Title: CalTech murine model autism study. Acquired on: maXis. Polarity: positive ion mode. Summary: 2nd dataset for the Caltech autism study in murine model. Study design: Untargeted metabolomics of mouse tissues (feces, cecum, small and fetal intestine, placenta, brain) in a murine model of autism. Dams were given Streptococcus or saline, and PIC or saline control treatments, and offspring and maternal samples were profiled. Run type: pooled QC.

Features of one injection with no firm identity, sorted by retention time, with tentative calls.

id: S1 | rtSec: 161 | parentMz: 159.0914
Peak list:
76.0362 : 1
81.9625 : 1
83.0464 : 1
98.9759 : 28
99.9802 : 1
101.0053 : 1
114.0496 : 1
115.0530 : 2
116.0550 : 1
116.9854 : 7
117.0569 : 6 [C8H7N+•]
118.0631 : 1
119.0087 : 1
123.0729 : 1
128.0502 : 1
130.0645 : 10 [C9H8N+ loss of CH3N]
131.0717 : 2
132.0501 : 2
132.0809 : 26 [C9H10N+ loss of HCN]
132.9570 : 2
133.0884 : 3
135.0050 : 1
140.0509 : 1
141.9647 : 1
142.0663 : 9 [C10H8N+ loss of NH3]
142.9536 : 1
143.0715 : 1
154.0429 : 1
156.0016 : 1
159.0916 : 100 [precursor]
Tentative composition C10H11N2+. The call may need more than this one scan.
Chance of each structure for C10H10N2 [M+H]+: 1,2,3,4-tetrahydropyrrolo[2,3-b]indole, c1ccc2c3c([nH]c2c1)NCC3 (14%); none of these (86%)

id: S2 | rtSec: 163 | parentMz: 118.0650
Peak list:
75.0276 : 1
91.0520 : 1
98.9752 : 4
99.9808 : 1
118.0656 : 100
Tentative composition C8H8N+.

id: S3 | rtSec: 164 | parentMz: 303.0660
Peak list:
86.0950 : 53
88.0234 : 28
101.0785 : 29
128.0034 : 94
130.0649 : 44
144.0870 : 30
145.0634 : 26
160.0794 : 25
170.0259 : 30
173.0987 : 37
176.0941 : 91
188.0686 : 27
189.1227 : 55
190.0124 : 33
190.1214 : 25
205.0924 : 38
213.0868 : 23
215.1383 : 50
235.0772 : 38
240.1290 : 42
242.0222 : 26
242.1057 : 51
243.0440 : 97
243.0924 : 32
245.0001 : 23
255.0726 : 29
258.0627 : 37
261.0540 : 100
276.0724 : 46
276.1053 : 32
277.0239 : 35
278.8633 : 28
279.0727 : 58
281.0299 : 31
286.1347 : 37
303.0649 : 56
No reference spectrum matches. No confident formula. Mass differences fit C2H4O2 to 243.0440. Fragments with one fitting formula: 130.0649 C9H8N+.

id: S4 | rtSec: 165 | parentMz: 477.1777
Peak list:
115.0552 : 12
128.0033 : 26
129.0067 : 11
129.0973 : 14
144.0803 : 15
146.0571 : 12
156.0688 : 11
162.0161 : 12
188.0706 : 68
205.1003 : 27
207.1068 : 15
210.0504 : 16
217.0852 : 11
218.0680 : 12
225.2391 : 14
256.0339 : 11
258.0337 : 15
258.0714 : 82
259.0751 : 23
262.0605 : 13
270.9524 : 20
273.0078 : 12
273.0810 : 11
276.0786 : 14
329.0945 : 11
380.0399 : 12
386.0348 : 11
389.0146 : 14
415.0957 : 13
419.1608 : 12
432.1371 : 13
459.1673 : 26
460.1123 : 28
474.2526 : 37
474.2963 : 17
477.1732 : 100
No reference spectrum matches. No confident formula. Mass differences fit H2O to 459.1673. Fragments with one fitting formula: 144.0803 C10H10N+.

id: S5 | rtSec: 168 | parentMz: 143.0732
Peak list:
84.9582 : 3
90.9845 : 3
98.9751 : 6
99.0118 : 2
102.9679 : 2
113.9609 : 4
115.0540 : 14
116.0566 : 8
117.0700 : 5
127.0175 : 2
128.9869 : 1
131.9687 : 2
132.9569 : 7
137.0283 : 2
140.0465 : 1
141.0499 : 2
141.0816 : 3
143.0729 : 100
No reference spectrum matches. No confident formula. Fragments with one fitting formula: 115.0540 C9H7+.

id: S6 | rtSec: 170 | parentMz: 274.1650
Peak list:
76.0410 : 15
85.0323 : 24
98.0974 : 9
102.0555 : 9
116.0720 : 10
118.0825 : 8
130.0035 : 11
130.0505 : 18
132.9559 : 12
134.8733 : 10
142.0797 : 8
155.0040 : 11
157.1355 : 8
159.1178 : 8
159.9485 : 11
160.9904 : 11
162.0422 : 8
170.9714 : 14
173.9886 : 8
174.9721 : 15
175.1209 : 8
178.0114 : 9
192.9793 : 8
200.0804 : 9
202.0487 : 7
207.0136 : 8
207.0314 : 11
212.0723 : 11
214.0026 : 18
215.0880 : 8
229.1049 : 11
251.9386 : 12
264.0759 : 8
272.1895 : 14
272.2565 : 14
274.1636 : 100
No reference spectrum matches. No confident formula. Fragments with one fitting formula: 159.1178 C12H15+, 130.0505 C5H8NO3+, 102.0555 C4H8NO2+.

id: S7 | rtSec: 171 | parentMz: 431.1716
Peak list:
84.0420 : 4
114.0903 : 3
134.9834 : 4
144.0821 : 4
146.0582 : 3
169.0605 : 3
169.0922 : 3
177.0269 : 4
181.0449 : 3
184.0356 : 3
187.1017 : 3
187.9967 : 3
188.0720 : 22
189.0069 : 3
205.0957 : 23 [C9H14N2NaO2+]
206.0954 : 5
210.0478 : 5 [C6H9N3NaO4+]
217.0643 : 4
217.9828 : 3
226.0674 : 3
227.0792 : 100 [C11H12N2NaO2+]
228.0790 : 8 [C15H11NNa+]
244.1315 : 4 [C13H19NNaO2+]
246.1147 : 4
261.0581 : 4
262.0664 : 3
268.0815 : 3
277.0222 : 3
279.0645 : 3
290.0708 : 4
295.1055 : 3
303.0623 : 6 [C17H12NaO4+]
323.6908 : 3
329.1956 : 3
373.1062 : 3
428.7121 : 4
Tentative composition C22H24N4NaO4+. Another ion of the same compound would help confirm this.

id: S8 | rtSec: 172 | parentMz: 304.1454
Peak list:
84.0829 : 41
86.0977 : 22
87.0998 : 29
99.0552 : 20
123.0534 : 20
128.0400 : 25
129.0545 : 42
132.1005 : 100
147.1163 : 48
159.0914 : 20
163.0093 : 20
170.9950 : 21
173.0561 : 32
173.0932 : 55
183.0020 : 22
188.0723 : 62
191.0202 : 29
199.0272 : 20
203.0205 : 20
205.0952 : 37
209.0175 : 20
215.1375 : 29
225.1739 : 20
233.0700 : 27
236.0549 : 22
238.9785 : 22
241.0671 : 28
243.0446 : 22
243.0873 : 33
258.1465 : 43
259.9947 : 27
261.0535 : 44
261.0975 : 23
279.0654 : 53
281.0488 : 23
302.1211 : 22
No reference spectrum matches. No confident formula. Fragments with one fitting formula: 159.0914 C10H11N2+, 147.1163 C11H15+, 99.0552 C4H7N2O+.

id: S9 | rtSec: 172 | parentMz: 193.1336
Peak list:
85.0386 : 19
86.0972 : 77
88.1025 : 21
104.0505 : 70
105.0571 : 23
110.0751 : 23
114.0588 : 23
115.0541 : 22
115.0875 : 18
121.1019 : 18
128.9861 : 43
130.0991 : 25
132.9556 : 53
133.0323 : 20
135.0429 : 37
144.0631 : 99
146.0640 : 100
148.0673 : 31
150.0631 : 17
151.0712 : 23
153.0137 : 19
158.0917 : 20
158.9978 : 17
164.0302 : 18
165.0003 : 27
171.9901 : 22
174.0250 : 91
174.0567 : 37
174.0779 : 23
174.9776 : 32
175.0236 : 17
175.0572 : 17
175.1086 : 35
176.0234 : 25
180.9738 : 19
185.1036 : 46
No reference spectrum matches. No confident formula. Mass differences fit C6H6 to 115.0875. Fragments with one fitting formula: 121.1019 C9H13+, 115.0875 C5H11N2O+, 86.0972 C5H12N+.

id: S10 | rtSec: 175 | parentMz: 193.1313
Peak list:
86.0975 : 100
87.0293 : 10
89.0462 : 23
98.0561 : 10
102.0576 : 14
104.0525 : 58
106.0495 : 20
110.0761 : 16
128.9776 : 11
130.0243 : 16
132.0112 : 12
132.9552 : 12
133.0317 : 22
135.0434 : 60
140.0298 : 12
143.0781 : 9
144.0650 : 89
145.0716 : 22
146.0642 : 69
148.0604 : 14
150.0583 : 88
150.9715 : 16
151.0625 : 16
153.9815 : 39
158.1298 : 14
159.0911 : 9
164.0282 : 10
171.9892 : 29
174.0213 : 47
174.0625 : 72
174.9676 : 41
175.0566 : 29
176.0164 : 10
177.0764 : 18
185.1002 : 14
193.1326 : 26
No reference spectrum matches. No confident formula.

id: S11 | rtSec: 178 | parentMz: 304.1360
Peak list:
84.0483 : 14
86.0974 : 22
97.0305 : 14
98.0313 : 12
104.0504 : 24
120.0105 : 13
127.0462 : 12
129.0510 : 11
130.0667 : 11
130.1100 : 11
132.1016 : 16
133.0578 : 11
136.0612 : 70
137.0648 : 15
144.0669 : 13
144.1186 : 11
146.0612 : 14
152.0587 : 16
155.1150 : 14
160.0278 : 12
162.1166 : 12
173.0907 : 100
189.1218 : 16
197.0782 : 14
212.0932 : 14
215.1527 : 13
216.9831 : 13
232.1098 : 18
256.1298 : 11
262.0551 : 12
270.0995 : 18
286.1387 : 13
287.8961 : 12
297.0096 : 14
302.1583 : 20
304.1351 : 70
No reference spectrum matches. No confident formula.

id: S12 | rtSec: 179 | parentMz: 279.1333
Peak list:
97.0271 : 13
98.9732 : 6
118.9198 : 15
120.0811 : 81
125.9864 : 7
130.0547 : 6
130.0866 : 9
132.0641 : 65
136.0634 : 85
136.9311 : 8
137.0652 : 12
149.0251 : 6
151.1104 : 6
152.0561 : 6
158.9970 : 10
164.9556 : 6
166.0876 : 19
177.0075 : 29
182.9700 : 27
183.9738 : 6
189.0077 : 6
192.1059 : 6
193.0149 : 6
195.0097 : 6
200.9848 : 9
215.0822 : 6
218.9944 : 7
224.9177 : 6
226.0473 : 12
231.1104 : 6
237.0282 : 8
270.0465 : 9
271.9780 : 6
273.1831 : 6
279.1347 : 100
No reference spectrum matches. No confident formula. Fragments with one fitting formula: 130.0866 C6H12NO2+, 120.0811 C8H10N+.

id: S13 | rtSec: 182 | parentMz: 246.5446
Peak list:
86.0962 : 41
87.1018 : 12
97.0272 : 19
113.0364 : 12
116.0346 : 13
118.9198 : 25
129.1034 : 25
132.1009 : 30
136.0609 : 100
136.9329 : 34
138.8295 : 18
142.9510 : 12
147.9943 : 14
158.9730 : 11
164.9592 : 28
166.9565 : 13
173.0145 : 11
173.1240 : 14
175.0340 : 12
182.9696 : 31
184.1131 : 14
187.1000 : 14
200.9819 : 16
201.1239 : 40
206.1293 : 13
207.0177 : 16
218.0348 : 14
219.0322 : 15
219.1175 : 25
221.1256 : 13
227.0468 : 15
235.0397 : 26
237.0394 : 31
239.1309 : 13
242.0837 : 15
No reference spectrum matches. No confident formula.

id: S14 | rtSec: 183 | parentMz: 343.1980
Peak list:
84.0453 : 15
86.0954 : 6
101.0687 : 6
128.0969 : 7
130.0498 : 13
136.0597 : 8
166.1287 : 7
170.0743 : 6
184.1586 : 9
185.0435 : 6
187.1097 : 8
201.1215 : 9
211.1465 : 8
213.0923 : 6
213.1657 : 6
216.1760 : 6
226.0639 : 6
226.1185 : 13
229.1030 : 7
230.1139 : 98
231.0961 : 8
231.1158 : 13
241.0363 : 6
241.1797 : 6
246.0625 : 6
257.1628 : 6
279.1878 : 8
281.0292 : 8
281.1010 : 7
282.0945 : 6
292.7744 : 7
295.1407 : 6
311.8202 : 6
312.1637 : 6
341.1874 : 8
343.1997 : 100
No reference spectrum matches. No confident formula. Fragments with one fitting formula: 130.0498 C5H8NO3+, 84.0453 C4H6NO+.

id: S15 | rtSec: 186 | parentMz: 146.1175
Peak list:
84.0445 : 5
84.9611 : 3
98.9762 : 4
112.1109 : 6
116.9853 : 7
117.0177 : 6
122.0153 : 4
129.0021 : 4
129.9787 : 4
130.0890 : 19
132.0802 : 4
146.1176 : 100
Tentative composition C7H16NO2+.

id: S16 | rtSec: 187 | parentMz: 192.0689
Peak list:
85.0358 : 3
86.0952 : 10
96.0801 : 5 [C6H10N+ loss of CH4O3S]
98.0588 : 9
99.0675 : 3
102.0558 : 2
103.0571 : 3
104.0535 : 42 [C4H10NS+ loss of C3H4O3]
105.0728 : 3
114.0875 : 2
121.9983 : 3
128.0852 : 3
130.0956 : 2
131.0438 : 3
132.9569 : 4
133.0327 : 13 [C5H9O2S+ loss of C2H5NO]
133.0638 : 2
135.0446 : 6
144.0652 : 100 [C6H10NO3+ loss of CH4S]
145.0713 : 2
146.0626 : 51
148.1059 : 3
150.0577 : 87 [C5H12NO2S+ loss of C2H2O]
151.0458 : 3
156.0793 : 5
157.1007 : 3
158.0909 : 2
159.0694 : 3
167.0201 : 3
170.1236 : 3
173.0706 : 6
174.0590 : 35 [C7H12NO2S+ loss of H2O]
175.1167 : 6
176.1244 : 3
177.0702 : 3
192.0674 : 46 [precursor]
Ion C7H14NO3S+, likely [M+H]+ of C7H13NO3S; structure open. This scan alone may not settle the call.
Chance of each structure for C7H13NO3S [M+H]+: N-acetyl-dl-methionine, CSCCC(NC(C)=O)C(=O)O (32%); 2-(butanoylamino)-3-sulfanylpropanoic acid, CCCC(=O)NC(CS)C(=O)O (16%); none of these (52%)
